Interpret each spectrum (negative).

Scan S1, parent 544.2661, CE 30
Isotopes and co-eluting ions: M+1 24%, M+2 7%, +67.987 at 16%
52.922 / 3%; 61.988 / 3%; 78.959 / 4% <O3P->; 84.009 / 3%; 140.012 / 2%; 196.038 / 11%; 258.270 / 2%; 270.905 / 2%; 279.233 / 100% <C18H31O2->; 279.264 / 5%; 280.237 / 6%; 476.278 / 61%; 477.280 / 5%; 544.266 / 9% <C24H44NNaO9P- (precursor)>
What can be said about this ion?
A weak lead: LPE 18:2, C23H44NO7P, [M-H+HCOONa]-. Another ion of the same compound would help confirm this. Eluted at 13.1 min.

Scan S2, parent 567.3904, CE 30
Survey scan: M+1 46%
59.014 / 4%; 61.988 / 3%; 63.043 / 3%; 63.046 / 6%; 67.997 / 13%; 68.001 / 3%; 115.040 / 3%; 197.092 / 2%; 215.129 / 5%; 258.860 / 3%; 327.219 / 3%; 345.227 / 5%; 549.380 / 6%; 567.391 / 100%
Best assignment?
Mass differences fit H2O to 549.380. Eluted at 13.1 min.

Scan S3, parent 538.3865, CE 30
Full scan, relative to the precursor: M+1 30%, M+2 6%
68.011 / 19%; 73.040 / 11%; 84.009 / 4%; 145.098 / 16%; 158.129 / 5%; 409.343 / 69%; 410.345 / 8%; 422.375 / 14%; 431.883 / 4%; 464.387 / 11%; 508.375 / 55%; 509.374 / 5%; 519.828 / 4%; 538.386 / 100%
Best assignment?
Ranked ion formulas (unconfirmed): C29H52N3O6- (59% of fragment height). If right, neutral C29H53N3O6, [M-H]-. If C29H52N3O6-: fragments: 508.375 C28H50N3O5-, 464.387 C27H50N3O3-, 422.375 C25H48N3O2-, 409.343 C24H45N2O3-, 158.129 C7H16N3O-, 145.098 C6H13N2O2-, 84.009 C3H2NO2-, 73.040 C2H5N2O-. Mass differences fit CH2O to 508.375, C2H2O3 to 464.387, C5H7NO3 to 409.343. Eluted at 13.8 min.

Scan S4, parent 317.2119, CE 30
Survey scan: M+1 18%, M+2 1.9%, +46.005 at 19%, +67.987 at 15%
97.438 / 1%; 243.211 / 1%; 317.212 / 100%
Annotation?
Ion formula probably C20H29O3-. A better scan would help confirm this. Eluted at 13.2 min.

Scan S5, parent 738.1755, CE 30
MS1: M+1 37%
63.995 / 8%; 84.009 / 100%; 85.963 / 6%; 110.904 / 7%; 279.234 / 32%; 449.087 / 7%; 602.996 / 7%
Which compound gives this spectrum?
Ranked ion formulas (unconfirmed): C39H33NO12P- (73% of fragment height). Eluted at 13.5 min.

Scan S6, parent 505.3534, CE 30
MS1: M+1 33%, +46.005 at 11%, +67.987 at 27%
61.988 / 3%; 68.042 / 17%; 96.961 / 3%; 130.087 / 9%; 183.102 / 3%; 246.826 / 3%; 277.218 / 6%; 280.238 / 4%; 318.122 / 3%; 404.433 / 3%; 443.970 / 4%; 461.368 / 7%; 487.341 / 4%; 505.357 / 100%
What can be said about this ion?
Mass differences fit H2O to 487.341. Eluted at 13.2 min.

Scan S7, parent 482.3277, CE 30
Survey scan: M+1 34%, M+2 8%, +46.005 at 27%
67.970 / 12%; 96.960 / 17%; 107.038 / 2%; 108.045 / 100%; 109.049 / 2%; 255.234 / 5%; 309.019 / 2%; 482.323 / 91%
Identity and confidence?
Ranked ion formulas (unconfirmed): C30H44NO4- (57% of fragment height). If right, neutral C30H45NO4, [M-H]-. If C30H44NO4-: peaks explained: 255.234 C16H31O2-, 108.045 C6H6NO-. Eluted at 13.7 min.

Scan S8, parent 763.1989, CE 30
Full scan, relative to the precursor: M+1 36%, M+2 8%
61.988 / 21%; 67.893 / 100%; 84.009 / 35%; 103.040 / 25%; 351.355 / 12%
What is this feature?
No confident match or formula. Eluted at 13.5 min.

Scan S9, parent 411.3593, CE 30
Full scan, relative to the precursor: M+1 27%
63.912 / 1%; 64.088 / 1%; 128.072 / 1%; 145.098 / 28% <C6H13N2O2->; 146.101 / 1%; 171.967 / 1%; 182.936 / 1%; 265.149 / 1%; 282.279 / 1% <C18H36NO- (C6H11NO2 lost)>; 316.282 / 1%; 327.759 / 1%; 365.354 / 1%; 367.370 / 2% <C23H47N2O- (CO2 lost)>; 411.359 / 100% <C24H47N2O3- (precursor)>
Best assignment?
Likely formula C24H48N2O3 ([M-H]-, ion C24H47N2O3-). Eluted at 13.4 min.
Chance of each structure for C24H48N2O3 [M-H]-: 2-amino-6-(octadecanoylamino)hexanoic acid, CCCCCCCCCCCCCCCCCC(=O)NCCCCC(N)C(=O)O: 0.22; Lys-C18:0, CCCCCCCCCCCCCCCCCC(=O)NC(CCCCN)C(=O)O: 0.05; other: 0.73

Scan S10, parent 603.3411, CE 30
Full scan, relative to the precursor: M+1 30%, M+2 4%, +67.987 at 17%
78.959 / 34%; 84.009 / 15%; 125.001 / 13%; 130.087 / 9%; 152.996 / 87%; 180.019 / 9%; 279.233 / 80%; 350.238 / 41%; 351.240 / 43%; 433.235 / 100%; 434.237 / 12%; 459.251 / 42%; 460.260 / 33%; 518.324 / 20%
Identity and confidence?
Mass differences fit C12H20O10 to 279.233. Eluted at 13.1 min.

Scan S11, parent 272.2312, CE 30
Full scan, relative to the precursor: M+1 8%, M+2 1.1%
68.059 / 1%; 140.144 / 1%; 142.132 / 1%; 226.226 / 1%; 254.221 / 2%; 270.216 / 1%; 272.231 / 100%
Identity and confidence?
Ion formula C16H31O3-; adduct and structure open. The selected precursor is its M+1 isotope peak. Eluted at 13.3 min.

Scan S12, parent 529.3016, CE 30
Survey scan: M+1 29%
59.014 / 11% <C2H3O2->; 71.014 / 8% <C3H3O2->; 73.019 / 6%; 75.009 / 16% <C2H3O3->; 85.029 / 19% <C4H5O2->; 99.009 / 8% <C4H3O3->; 113.024 / 19% <C5H5O3->; 160.878 / 5%; 223.079 / 5%; 249.061 / 15% <C9H13O8->; 279.233 / 100% <C18H31O2->; 280.236 / 8%; 300.748 / 5%; 484.883 / 6%
What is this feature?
[M-H]- of C27H46O10; a weak lead is CCCCCC=CCC=CCCCCCCCC(=O)OCC(O)COC1OC(C(=O)O)C(O)C(O)C1O or something close to it. Eluted at 13.5 min.
Chance of each structure for C27H46O10 [M-H]-: CCCCCC=CCC=CCCCCCCCC(=O)OCC(O)COC1OC(C(=O)O)C(O)C(O)C1O: 0.37; other: 0.63

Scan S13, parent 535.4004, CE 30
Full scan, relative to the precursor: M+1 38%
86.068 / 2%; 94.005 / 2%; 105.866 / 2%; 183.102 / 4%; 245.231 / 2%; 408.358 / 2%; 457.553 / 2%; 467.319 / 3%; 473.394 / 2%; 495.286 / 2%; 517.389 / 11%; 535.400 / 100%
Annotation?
Ion formula probably C32H55O6-. Eluted at 13.9 min.

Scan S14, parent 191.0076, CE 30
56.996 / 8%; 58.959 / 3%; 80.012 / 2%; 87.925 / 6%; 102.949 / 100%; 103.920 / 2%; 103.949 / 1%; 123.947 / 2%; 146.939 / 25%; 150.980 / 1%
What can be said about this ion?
Ion formula C6H4N2NaO4-; adduct and structure open. Another ion of the same compound would help confirm this. Some main peaks are unassigned, so the spectrum may be mixed. The spectrum may be mixed. Eluted at 13.4 min.

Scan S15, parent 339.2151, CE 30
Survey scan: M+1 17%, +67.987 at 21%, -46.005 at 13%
72.885 / 2%; 126.858 / 2%; 141.130 / 2%; 146.938 / 3%; 243.964 / 2%; 253.218 / 2%; 271.198 / 4%; 271.228 / 100% <C16H31O3- (CHNaO2 lost)>; 271.272 / 2%; 272.232 / 6%; 279.022 / 2%; 291.197 / 3%; 293.210 / 3%; 339.216 / 63% <C17H32NaO5- (precursor)>
What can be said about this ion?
Ion formula probably C17H32NaO5-. Another ion of the same compound would help confirm this. Eluted at 13.3 min.

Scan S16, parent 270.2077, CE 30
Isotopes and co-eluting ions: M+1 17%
88.040 / 100% <C3H6NO2- (C12H22O lost)>; 99.925 / 3%; 180.947 / 7%; 224.937 / 3%; 226.218 / 8% <C14H28NO- (CO2 lost)>; 270.207 / 32% <C15H28NO3- (precursor)>
What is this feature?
[M-H]- of C15H29NO3; probably N-Dodecanoyl-N-methylglycine, CCCCCCCCCCCC(=O)N(C)CC(=O)O or a near isomer. Eluted at 13.3 min.
Chance of each structure for C15H29NO3 [M-H]-: N-Dodecanoyl-N-methylglycine, CCCCCCCCCCCC(=O)N(C)CC(=O)O: 0.45; 2-(dodecanoylamino)propanoic acid, CCCCCCCCCCCC(=O)NC(C)C(=O)O: 0.06; other: 0.49

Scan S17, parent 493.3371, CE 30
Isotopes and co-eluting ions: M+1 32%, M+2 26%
63.077 / 3%; 72.993 / 5% <C2HO3->; 95.984 / 3%; 96.960 / 40% <HO4S->; 101.025 / 5% <C4H5O3->; 149.060 / 5% <C9H9O2->; 160.043 / 3%; 241.069 / 3% <C15H13OS->; 257.240 / 3%; 416.413 / 3%; 447.348 / 7% <C28H47O4- (CH2S lost)>; 493.338 / 100% <C29H49O4S- (precursor)>
What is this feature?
[M-H]- of C29H50O4S; a weak lead is beta-Sitosteryl sulfate, CCC(CCC(C)C1CCC2C3CC=C4CC(OS(=O)(=O)O)CCC4(C)C3CCC12C)C(C)C or something close to it. Eluted at 13.9 min.
Chance of each structure for C29H50O4S [M-H]-: beta-Sitosteryl sulfate, CCC(CCC(C)C1CCC2C3CC=C4CC(OS(=O)(=O)O)CCC4(C)C3CCC12C)C(C)C: 0.49; CCC(CCC(C)C1CCC2C3C=CC4CC(OS(=O)(=O)O)CCC4(C)C3CCC12C)C(C)C: 0.03; other: 0.48

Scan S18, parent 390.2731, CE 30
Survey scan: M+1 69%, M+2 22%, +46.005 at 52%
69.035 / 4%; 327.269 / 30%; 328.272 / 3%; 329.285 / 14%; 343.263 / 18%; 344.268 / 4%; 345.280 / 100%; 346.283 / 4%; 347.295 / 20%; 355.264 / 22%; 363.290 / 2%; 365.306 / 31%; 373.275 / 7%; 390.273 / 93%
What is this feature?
[M-H]- of C24H38O4; a weak lead is 12-Ketolithocholic acid, CC(CCC(=O)O)C1CCC2C3CCC4CC(O)CCC4(C)C3CC(=O)C12C or something close to it. The selected precursor is its M+1 isotope peak. Eluted at 13.1 min.

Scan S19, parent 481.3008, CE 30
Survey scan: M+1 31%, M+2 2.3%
78.959 / 1%; 96.960 / 54% <HO4S->; 118.031 / 1%; 127.007 / 1%; 211.943 / 1%; 383.911 / 1%; 437.364 / 1%; 463.342 / 3%; 481.299 / 100% <C27H45O5S- (precursor)>
Annotation?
[M-H]- of C27H46O5S; a weak lead is larsucosterol, CC(CCCC(C)(C)O)C1CCC2C3CC=C4CC(OS(=O)(=O)O)CCC4(C)C3CCC12C or something close to it. Eluted at 13.6 min.
Chance of each structure for C27H46O5S [M-H]-: larsucosterol, CC(CCCC(C)(C)O)C1CCC2C3CC=C4CC(OS(=O)(=O)O)CCC4(C)C3CCC12C: 0.16; hydroxycholesterol 24-sulfate, CC(C)C(CCC(C)C1CCC2C3CC=C4CC(O)CCC4(C)C3CCC12C)OS(=O)(=O)O: 0.07; hydroxycholesterol 3-sulfate, CC(C)C(O)CCC(C)C1CCC2C3CC=C4CC(OS(=O)(=O)O)CCC4(C)C3CCC12C: 0.06; CC(CCCC(C)C1CCC2C3CC=C4CCCCC4(C)C3CCC12C)C(O)OS(=O)(=O)O: 0.03; other: 0.68

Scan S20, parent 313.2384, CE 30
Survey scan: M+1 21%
251.211 / 1%; 251.238 / 53% <C17H31O- (CH2O3 lost)>; 251.265 / 1%; 252.242 / 3%; 269.248 / 1%; 295.227 / 27% <C18H31O3- (H2O lost)>; 296.231 / 2%; 313.238 / 100% <C18H33O4- (precursor)>
Best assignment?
A weak lead: FA 18:1;O2, C18H34O4, [M-H]-. Eluted at 13.5 min.

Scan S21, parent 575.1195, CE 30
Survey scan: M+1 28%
65.907 / 3%; 117.069 / 3%; 121.029 / 81% <C7H5O2->; 191.035 / 100% <C10H7O4->; 195.069 / 3%; 454.252 / 3%; 575.119 / 15% <C30H23O12- (precursor)>
Which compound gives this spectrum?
Ion formula probably C30H23O12-. Eluted at 13.2 min.

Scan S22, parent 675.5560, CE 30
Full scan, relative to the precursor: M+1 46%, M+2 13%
299.259 / 100% <C18H35O3->; 300.262 / 6%; 375.291 / 1%
Identity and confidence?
Ion formula probably C42H75O6-. Eluted at 13.9 min.

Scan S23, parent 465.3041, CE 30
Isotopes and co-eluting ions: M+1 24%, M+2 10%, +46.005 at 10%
56.981 / 2%; 96.960 / 81% <HO4S->; 117.078 / 2%; 192.850 / 2%; 465.304 / 100% <C27H45O4S- (precursor)>
Identity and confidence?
[M-H]- of C27H46O4S; a weak lead is cholesterol sulfate, CC(C)CCCC(C)C1CCC2C3CC=C4CC(OS(=O)(=O)O)CCC4(C)C3CCC12C or something close to it. Eluted at 13.4 min.
Chance of each structure for C27H46O4S [M-H]-: cholesterol sulfate, CC(C)CCCC(C)C1CCC2C3CC=C4CC(OS(=O)(=O)O)CCC4(C)C3CCC12C: 0.43; CC(CCC(C)(C)C)C1CCC2C3CC=C4CC(OS(=O)(=O)O)CCC4(C)C3CCC12C: 0.07; CC(C)CCCC(C)C1CC2C3CC=C4CC(OS(=O)(=O)O)CCC4(C)C3CCC2(C)C1: 0.06; 5a-cholest-7-en-3b-ol sulfate, CC(C)CCCC(C)C1CCC2C3=CCC4CC(OS(=O)(=O)O)CCC4(C)C3CCC21C: 0.04; other: 0.40

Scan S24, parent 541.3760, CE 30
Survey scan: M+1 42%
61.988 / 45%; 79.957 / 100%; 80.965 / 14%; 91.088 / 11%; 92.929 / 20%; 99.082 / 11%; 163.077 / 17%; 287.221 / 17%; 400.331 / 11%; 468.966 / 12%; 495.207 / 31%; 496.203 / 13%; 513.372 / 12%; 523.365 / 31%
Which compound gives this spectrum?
Mass differences fit H2O to 523.365. Eluted at 13.1 min.

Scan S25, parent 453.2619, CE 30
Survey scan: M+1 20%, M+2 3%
78.959 / 27% <O3P->; 96.969 / 2% <H2O4P->; 152.996 / 59% <C3H6O5P->; 160.173 / 1%; 171.006 / 5% <C3H8O6P->; 223.206 / 1%; 225.222 / 13% <C15H29O->; 226.226 / 1%; 227.032 / 4% <C6H12O7P->; 361.215 / 8% <C18H34O5P- (C3H8O3 lost)>; 362.219 / 1%; 379.226 / 3% <C18H36O6P- (C3H6O2 lost)>; 435.308 / 1%; 453.262 / 100% <C21H42O8P- (precursor)>
Which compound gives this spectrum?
A weak lead: LPG O-15:1, C21H43O8P, [M-H]-. Eluted at 13.9 min.

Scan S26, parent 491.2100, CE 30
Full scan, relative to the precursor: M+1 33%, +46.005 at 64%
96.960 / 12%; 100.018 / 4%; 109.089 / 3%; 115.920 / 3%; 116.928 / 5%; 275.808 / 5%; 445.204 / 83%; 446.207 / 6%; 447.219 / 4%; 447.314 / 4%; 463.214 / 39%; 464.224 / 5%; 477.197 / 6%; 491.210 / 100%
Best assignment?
Ranked ion formulas (unconfirmed): C29H31O7- (46% of fragment height). Mass differences fit CO to 463.214, CH2O2 to 445.204. Eluted at 13.2 min.

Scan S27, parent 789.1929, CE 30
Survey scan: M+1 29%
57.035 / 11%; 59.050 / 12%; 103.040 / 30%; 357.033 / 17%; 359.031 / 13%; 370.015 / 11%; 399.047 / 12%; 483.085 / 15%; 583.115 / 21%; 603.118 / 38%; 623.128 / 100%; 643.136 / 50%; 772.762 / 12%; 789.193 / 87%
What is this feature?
Mass differences fit C6H10O4 to 643.136. Eluted at 13.3 min.

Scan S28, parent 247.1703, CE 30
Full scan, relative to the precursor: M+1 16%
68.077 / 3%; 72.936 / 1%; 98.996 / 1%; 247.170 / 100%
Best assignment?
Ion formula probably C16H23O2-. Eluted at 13.5 min.

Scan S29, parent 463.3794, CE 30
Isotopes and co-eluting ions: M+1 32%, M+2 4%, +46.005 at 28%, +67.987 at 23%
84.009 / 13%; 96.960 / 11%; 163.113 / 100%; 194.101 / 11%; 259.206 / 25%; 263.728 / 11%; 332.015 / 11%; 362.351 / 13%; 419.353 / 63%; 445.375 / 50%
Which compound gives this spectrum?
No confident match or formula. Eluted at 13.8 min.

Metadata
MS platform: Thermo Scientific Q Exactive Plus
